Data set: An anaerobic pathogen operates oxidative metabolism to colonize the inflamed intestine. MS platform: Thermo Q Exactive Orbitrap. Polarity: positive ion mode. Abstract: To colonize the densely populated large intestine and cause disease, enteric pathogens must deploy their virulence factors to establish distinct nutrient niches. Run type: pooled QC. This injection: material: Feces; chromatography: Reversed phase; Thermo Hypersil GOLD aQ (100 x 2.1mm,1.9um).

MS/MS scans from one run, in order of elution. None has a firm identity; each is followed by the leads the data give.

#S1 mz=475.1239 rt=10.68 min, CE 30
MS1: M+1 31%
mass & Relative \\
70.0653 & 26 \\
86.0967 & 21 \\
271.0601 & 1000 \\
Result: C23H23O11+; most likely C23H22O11 as [M+H]+. No structure assigned. (p = 0.70).
Ranked candidates for C23H22O11 [M+H]+: CCOc1ccc(-c2cc(=O)c3c(O)cc(OC4OC(C(=O)O)C(O)C(O)C4O)cc3o2)cc1 (in silico) 9% | CCOc1cc(O)c2c(=O)cc(-c3ccc(OC4OC(C(=O)O)C(O)C(O)C4O)cc3)oc2c1 (in silico) 8% | none of these 83%
Peak assignments: m/z 271.0601 C15H11O5+

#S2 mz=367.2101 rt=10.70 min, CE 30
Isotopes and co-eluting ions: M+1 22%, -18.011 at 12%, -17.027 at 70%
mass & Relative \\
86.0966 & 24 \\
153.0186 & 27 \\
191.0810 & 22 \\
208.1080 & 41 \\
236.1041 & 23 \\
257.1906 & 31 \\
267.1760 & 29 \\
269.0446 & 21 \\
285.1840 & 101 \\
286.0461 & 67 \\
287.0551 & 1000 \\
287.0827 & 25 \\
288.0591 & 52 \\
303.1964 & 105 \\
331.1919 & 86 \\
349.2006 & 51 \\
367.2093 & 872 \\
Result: Ion formula probably C18H32NaO6+. This ion alone may not settle the call.

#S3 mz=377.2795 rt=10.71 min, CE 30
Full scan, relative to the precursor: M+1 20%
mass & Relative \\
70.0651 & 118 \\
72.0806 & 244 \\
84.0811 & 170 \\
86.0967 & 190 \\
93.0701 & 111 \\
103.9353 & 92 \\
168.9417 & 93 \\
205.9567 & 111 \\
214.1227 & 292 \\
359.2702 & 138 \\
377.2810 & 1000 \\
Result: Ion formula probably C22H37N2O3+. (p = 0.61).
Peak assignments: m/z 377.2810 C22H37N2O3+ precursor | m/z 359.2702 C22H35N2O2+ loss of H2O | m/z 93.0701 C7H9+ | m/z 86.0967 C5H12N+ | m/z 84.0811 C5H10N+ | m/z 72.0806 C4H10N+ | m/z 70.0651 C4H8N+

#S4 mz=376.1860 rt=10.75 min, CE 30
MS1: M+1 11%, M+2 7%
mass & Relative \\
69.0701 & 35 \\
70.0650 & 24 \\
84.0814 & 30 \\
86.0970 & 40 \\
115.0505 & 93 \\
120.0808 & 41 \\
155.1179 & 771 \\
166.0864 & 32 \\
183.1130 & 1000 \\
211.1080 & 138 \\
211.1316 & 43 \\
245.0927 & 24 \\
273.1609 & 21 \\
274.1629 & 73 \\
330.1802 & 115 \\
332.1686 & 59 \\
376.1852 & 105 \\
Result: The ion is C19H26N3O5+. A better scan would help confirm this. (p = 0.94).
Peak assignments: m/z 376.1852 C19H26N3O5+ precursor | m/z 211.1080 C10H15N2O3+ loss of C9H11NO2 | m/z 183.1130 C9H15N2O2+ loss of C10H11NO3 | m/z 155.1179 C8H15N2O+ | m/z 120.0808 C8H10N+ | m/z 115.0505 C4H7N2O2+ | m/z 86.0970 C5H12N+

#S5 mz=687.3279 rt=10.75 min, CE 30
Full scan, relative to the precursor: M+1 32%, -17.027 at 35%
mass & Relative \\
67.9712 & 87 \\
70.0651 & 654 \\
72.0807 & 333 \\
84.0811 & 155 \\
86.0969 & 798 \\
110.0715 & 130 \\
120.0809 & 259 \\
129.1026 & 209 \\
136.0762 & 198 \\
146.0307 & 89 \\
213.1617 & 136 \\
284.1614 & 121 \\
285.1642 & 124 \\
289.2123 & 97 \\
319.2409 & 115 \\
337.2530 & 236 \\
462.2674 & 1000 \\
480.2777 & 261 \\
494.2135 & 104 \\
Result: Small ions: 136.0762 C8H10NO+, 129.1026 C6H13N2O+, 120.0809 C8H10N+, 110.0715 C5H8N3+, 86.0969 C5H12N+, 84.0811 C5H10N+, 72.0807 C4H10N+, 70.0651 C4H8N+. Possible markers: 136.0762 (tyrosine immonium), 120.0809 (phenylalanine immonium), 86.0969 (leucine or isoleucine immonium). No confident formula. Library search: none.

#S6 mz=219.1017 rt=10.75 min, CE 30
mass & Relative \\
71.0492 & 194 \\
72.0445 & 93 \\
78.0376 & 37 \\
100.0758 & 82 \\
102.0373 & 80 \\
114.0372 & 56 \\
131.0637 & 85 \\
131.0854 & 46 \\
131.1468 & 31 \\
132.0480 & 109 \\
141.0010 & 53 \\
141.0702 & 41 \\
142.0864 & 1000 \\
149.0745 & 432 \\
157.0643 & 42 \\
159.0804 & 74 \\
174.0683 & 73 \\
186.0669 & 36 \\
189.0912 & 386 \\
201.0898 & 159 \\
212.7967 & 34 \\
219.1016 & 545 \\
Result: Ion formula probably C13H15O3+. Much of the strong signal is not assigned to this ion. The spectrum may be mixed.

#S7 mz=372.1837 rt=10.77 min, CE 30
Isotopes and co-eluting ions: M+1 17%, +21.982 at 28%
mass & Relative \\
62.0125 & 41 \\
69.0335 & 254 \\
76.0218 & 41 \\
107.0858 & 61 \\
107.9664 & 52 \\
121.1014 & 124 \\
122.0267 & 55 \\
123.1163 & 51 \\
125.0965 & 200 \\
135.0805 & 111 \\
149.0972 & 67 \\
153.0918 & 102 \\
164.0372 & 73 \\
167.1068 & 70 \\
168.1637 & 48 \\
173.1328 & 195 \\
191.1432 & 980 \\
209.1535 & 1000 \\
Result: Ion formula probably C18H30NO5S+. Class: Carboxylic acids and derivatives. (p = 0.83).
Peak assignments: m/z 209.1535 C13H21O2+ loss of C5H9NO3S | m/z 191.1432 C13H19O+ loss of C5H11NO4S | m/z 173.1328 C13H17+ loss of C5H13NO5S | m/z 167.1068 C10H15O2+ | m/z 164.0372 C5H10NO3S+ | m/z 153.0918 C9H13O2+ | m/z 135.0805 C9H11O+ | m/z 125.0965 C8H13O+ | m/z 123.1163 C9H15+ | m/z 122.0267 C3H8NO2S+ | m/z 121.1014 C9H13+ | m/z 107.0858 C8H11+ | m/z 76.0218 C2H6NS+ | m/z 69.0335 C4H5O+

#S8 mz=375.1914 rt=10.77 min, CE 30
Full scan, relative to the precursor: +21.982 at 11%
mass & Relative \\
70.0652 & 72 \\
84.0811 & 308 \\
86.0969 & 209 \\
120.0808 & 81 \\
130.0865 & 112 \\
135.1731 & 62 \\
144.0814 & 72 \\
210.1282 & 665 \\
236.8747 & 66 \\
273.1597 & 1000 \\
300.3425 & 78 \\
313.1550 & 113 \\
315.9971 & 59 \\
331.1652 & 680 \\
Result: Ion formula probably C20H27N2O5+. (p = 0.67).
Peak assignments: m/z 331.1652 C18H23N2O4+ loss of C2H4O | m/z 313.1550 C18H21N2O3+ loss of C2H6O2 | m/z 273.1597 C16H21N2O2+ loss of C4H6O3 | m/z 210.1282 C15H16N+ loss of C5H11NO5 | m/z 144.0814 C10H10N+ | m/z 130.0865 C6H12NO2+ | m/z 120.0808 C8H10N+ | m/z 86.0969 C5H12N+ | m/z 84.0811 C5H10N+ | m/z 70.0652 C4H8N+

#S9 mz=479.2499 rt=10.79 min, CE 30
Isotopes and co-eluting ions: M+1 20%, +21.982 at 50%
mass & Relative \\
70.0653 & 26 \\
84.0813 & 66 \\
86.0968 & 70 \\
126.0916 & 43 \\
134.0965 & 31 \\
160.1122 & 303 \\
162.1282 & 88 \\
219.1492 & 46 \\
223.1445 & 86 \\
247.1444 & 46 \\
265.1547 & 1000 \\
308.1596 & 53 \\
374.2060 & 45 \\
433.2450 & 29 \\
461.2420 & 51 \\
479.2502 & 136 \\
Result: C23H35N4O7+; most likely C23H34N4O7 as [M+H]+. No structure assigned. Class: Carboxylic acids and derivatives. (p = 0.74).
Peak assignments: m/z 479.2502 C23H35N4O7+ precursor | m/z 265.1547 C14H21N2O3+ | m/z 247.1444 C14H19N2O2+ | m/z 223.1445 C12H19N2O2+ | m/z 219.1492 C13H19N2O+ | m/z 162.1282 C11H16N+ | m/z 160.1122 C11H14N+ | m/z 126.0916 C7H12NO+ | m/z 86.0968 C5H12N+ | m/z 84.0813 C5H10N+

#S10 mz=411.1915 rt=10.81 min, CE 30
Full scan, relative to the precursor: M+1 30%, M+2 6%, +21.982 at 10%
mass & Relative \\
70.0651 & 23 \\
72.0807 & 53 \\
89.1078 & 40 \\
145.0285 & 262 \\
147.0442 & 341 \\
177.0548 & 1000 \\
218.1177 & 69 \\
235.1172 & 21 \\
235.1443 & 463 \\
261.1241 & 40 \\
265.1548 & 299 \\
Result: Likely COc1cc(C=CC(=O)NCCCCNC(=O)C=Cc2ccc(O)cc2)ccc1O (C23H26N2O5, [M+H]+). Class: Cinnamic acids and derivatives. (p = 0.73).
Ranked candidates for C23H26N2O5 [M+H]+: COc1cc(C=CC(=O)NCCCCNC(=O)C=Cc2ccc(O)cc2)ccc1O 73% | Coumaroyl feruloylputrescine, COc1cc(C=CC(=O)N(CCCCN)C(=O)C=Cc2ccc(O)cc2)ccc1O 4% | none of these 23%
Peak assignments: m/z 265.1548 C14H21N2O3+ loss of C9H6O2 | m/z 235.1443 C13H19N2O2+ (*NCCCCNC(=O)C=Cc1ccc(O)cc1) | m/z 218.1177 C13H16NO2+ (*CCCCNC(=O)C=Cc1ccc(O)cc1) | m/z 177.0548 C10H9O3+ feruloyl acylium | m/z 147.0442 C9H7O2+ coumaroyl acylium | m/z 145.0285 C9H5O2+ | m/z 72.0807 C4H10N+

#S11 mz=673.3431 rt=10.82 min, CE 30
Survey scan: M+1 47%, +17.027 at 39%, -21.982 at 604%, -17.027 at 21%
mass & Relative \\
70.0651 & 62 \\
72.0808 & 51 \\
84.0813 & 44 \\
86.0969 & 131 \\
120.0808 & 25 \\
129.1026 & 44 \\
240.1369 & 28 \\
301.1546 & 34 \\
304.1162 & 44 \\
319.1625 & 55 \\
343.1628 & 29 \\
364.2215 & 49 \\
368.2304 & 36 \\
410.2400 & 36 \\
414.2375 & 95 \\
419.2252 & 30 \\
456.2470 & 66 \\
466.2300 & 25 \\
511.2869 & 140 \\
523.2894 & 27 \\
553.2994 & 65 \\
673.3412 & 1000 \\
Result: Ion formula probably C32H50N4NaO10+. (p = 0.71).
Peak assignments: m/z 673.3412 C32H50N4NaO10+ precursor | m/z 456.2470 C23H35N3NaO5+ | m/z 419.2252 C18H36NaO9+ | m/z 414.2375 C21H33N3NaO4+ | m/z 410.2400 C18H36NO9+ | m/z 368.2304 C20H31N3NaO2+ | m/z 364.2215 C17H31N3NaO4+ | m/z 343.1628 C17H24N2NaO4+ | m/z 304.1162 C14H19NNaO5+ | m/z 301.1546 C17H21N2O3+ | m/z 129.1026 C6H13N2O+ | m/z 120.0808 C8H10N+ | m/z 86.0969 C5H12N+ | m/z 84.0813 C5H10N+ | m/z 72.0808 C4H10N+ | m/z 70.0651 C4H8N+

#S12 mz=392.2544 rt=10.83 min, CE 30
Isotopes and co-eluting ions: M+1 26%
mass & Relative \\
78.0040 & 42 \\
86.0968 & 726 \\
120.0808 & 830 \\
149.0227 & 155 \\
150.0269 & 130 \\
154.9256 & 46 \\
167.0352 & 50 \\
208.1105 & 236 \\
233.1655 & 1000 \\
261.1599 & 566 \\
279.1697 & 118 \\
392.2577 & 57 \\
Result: Tentatively Phe-Leu-Ile, CCC(C)C(NC(=O)C(CC(C)C)NC(=O)C(N)Cc1ccccc1)C(=O)O or a related isomer (C21H33N3O4, [M+H]+). Class: Polypeptides. (p = 0.52).
Peak assignments: m/z 392.2577 C21H34N3O4+ precursor | m/z 279.1697 C15H23N2O3+ loss of C6H11NO | m/z 261.1599 C15H21N2O2+ loss of C6H13NO2 | m/z 233.1655 C14H21N2O+ loss of C7H13NO3 | m/z 208.1105 C12H16O3+• | m/z 149.0227 C8H5O3+ | m/z 120.0808 C8H10N+ | m/z 86.0968 C5H12N+

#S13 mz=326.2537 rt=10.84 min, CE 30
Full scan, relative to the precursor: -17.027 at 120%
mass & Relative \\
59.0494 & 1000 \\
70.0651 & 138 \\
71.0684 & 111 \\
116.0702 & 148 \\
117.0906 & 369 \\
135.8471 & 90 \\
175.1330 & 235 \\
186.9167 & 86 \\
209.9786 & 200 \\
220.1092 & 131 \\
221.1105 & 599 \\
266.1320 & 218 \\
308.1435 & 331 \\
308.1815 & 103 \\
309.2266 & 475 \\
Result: Likely PPG (5), CC(O)COC(C)COC(C)COC(C)COC(C)CO or a close isomer (C15H32O6, [M+NH4]+). Class: Organooxygen compounds. (p = 0.77).
Ranked candidates for C15H32O6 [M+NH4]+: PPG (5), CC(O)COC(C)COC(C)COC(C)COC(C)CO 45% | OCCCOCCCOCCCOCCCOCCCO 6% | none of these 49%
Peak assignments: m/z 309.2266 C15H33O6+ loss of NH3 | m/z 175.1330 C9H19O3+ loss of C6H17NO3 | m/z 117.0906 C6H13O2+ | m/z 59.0494 C3H7O+

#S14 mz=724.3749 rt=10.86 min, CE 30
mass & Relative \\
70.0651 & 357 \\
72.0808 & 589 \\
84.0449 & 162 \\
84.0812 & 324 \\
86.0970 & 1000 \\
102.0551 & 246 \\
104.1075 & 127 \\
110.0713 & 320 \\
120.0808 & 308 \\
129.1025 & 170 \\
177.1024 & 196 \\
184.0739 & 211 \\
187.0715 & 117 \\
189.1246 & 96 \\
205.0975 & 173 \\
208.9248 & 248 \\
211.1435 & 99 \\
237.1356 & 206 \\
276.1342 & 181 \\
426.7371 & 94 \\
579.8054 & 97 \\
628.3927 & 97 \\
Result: Small ions: 129.1025 C6H13N2O+, 120.0808 C8H10N+, 110.0713 C5H8N3+, 104.1075 C5H14NO+, 102.0551 C4H8NO2+, 86.0970 C5H12N+, 84.0812 C5H10N+, 84.0449 C4H6NO+, 72.0808 C4H10N+, 70.0651 C4H8N+. Possible markers: 120.0808 (phenylalanine immonium), 110.0713 (histidine immonium), 84.0812 (lysine or pipecolate immonium). No confident formula. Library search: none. The spectrum may be mixed.

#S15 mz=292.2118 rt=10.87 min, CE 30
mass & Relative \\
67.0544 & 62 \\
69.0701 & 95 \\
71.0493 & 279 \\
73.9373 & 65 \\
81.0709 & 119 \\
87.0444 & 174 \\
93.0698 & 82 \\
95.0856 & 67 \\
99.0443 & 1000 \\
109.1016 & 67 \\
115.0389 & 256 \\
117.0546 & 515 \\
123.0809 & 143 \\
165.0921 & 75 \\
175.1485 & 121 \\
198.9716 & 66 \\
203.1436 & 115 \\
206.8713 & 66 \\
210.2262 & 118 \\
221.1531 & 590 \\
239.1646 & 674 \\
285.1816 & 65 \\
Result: Tentatively the lipid FA 14:1;O3 (C14H26O5, [M+NH4]+). (p = 0.68).
Peak assignments: m/z 239.1646 C14H23O3+ loss of 2 H2O + NH3 | m/z 221.1531 C14H21O2+ loss of H9NO3 | m/z 203.1436 C14H19O+ loss of H11NO4 | m/z 175.1485 C13H19+ loss of CH11NO5 | m/z 123.0809 C8H11O+ loss of C6H19NO4 | m/z 117.0546 C5H9O3+ loss of C9H21NO2 | m/z 115.0389 C5H7O3+ loss of C9H23NO2 | m/z 109.1016 C8H13+ loss of C6H17NO5 | m/z 99.0443 C5H7O2+ loss of C9H23NO3 | m/z 95.0856 C7H11+ loss of C7H19NO5 | m/z 93.0698 C7H9+ loss of C7H21NO5 | m/z 87.0444 C4H7O2+ | m/z 81.0709 C6H9+ | m/z 71.0493 C4H7O+ | m/z 69.0701 C5H9+ | m/z 67.0544 C5H7+

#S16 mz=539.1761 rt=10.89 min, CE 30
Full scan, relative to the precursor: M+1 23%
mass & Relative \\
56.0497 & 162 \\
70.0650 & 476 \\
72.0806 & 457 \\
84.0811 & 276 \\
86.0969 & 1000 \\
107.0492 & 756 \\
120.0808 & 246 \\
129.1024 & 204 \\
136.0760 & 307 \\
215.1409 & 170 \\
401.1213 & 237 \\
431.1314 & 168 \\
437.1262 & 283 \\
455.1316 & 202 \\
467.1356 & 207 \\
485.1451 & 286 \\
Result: Losses from the precursor: 3 H2O to 485.1451. Small ions: 136.0760 C8H10NO+, 129.1024 C6H13N2O+, 120.0808 C8H10N+, 107.0492 C7H7O+, 86.0969 C5H12N+, 84.0811 C5H10N+, 72.0806 C4H10N+, 70.0650 C4H8N+, 56.0497 C3H6N+. Possible markers: 136.0760 (tyrosine immonium), 120.0808 (phenylalanine immonium), 86.0969 (leucine or isoleucine immonium). Formula candidates: C28H32N2O5PS+, score 0.20. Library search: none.

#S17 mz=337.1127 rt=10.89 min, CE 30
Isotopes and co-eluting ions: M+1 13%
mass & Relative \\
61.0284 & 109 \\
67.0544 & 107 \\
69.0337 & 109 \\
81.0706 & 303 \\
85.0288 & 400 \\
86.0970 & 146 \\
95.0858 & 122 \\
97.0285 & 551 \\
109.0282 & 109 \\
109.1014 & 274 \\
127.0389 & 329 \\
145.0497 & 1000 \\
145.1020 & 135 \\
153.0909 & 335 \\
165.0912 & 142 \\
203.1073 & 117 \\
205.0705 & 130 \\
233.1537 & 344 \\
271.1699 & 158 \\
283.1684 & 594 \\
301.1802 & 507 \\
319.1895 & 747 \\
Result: Losses from the precursor: C5H8O4 to 205.0705. Small ions: 145.0497 C6H9O4+, 127.0389 C6H7O3+, 109.1014 C8H13+, 109.0282 C6H5O2+, 97.0285 C5H5O2+, 95.0858 C7H11+, 86.0970 C5H12N+, 85.0288 C4H5O2+, 69.0337 C4H5O+, 67.0544 C5H7+, 61.0284 C2H5O2+. No confident formula. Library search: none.

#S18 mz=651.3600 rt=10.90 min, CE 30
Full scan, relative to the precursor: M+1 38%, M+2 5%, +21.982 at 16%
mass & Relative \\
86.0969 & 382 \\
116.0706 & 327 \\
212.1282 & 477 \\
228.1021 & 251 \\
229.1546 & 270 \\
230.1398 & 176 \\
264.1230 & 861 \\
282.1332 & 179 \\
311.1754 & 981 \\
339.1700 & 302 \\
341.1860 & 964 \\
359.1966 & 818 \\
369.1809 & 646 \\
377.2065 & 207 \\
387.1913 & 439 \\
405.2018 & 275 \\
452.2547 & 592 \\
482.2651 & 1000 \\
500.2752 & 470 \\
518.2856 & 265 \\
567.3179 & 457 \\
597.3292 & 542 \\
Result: Ion formula probably C32H51N4O10+. (p = 0.64).
Peak assignments: m/z 597.3292 C32H45N4O7+ loss of 3 H2O | m/z 518.2856 C27H40N3O7+ loss of C5H11NO3 | m/z 500.2752 C27H38N3O6+ loss of C5H13NO4 | m/z 452.2547 C28H36O5+• | m/z 405.2018 C21H29N2O6+ | m/z 387.1913 C21H27N2O5+ | m/z 377.2065 C20H29N2O5+ | m/z 369.1809 C21H25N2O4+ | m/z 359.1966 C20H27N2O4+ | m/z 341.1860 C20H25N2O3+ | m/z 339.1700 C20H23N2O3+ | m/z 311.1754 C19H23N2O2+ | m/z 282.1332 C14H20NO5+ | m/z 264.1230 C14H18NO4+ | m/z 230.1398 C11H20NO4+ | m/z 229.1546 C11H21N2O3+ | m/z 228.1021 C14H14NO2+ | m/z 212.1282 C11H18NO3+ | m/z 116.0706 C5H10NO2+ | m/z 86.0969 C5H12N+

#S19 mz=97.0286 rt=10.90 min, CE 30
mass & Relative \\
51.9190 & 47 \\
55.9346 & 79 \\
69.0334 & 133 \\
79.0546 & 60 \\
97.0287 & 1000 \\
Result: The ion is C5H5O2+. A better scan would help confirm this. The spectrum may be mixed.

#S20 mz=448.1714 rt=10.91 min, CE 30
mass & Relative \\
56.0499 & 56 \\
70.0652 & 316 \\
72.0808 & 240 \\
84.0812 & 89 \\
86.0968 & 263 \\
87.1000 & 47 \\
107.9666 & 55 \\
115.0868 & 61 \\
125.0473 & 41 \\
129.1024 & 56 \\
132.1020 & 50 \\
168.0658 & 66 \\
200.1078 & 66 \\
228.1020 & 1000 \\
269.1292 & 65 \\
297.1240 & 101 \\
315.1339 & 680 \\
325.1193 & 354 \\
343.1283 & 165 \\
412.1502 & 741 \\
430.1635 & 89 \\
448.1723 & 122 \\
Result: Losses from the precursor: 2 H2O to 412.1502. Formula candidates: C21H26N3O8+, score 0.91. If right, neutral C21H25N3O8, [M+H]+. Assuming C21H26N3O8+: main product ions: 412.1502 C21H22N3O6+, 343.1283 C18H19N2O5+, 325.1193 C18H17N2O4+, 315.1339 C17H19N2O4+, 297.1240 C17H17N2O3+, 269.1292 C16H17N2O2+, 228.1020 C14H14NO2+, 200.1078 C13H14NO+, 168.0658 C8H10NO3+, 132.1020 C6H14NO2+, 129.1024 C6H13N2O+, 115.0868 C5H11N2O+, 86.0968 C5H12N+, 84.0812 C5H10N+, 72.0808 C4H10N+, 70.0652 C4H8N+, 56.0499 C3H6N+. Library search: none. The spectrum may be mixed.

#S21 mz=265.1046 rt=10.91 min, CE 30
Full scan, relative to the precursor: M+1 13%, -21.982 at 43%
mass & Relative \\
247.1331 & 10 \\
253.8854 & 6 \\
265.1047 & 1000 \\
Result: The ion is C12H18NaO5+. This ion alone may not settle the call.

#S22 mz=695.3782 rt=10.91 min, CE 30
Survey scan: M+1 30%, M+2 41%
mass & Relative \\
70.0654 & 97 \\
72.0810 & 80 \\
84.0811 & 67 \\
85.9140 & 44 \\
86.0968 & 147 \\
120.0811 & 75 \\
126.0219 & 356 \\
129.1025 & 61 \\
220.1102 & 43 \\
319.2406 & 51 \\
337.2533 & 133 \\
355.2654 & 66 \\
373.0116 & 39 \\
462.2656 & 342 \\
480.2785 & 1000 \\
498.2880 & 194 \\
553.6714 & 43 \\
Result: C32H59N2O12S+; most likely C32H55NO12S as [M+NH4]+. No structure assigned. (p = 0.85).
Peak assignments: m/z 498.2880 C26H44NO6S+ loss of C6H15NO6 | m/z 129.1025 C6H13N2O+ | m/z 126.0219 C2H8NO3S+ | m/z 120.0811 C8H10N+ | m/z 86.0968 C5H12N+ | m/z 84.0811 C5H10N+ | m/z 72.0810 C4H10N+ | m/z 70.0654 C4H8N+
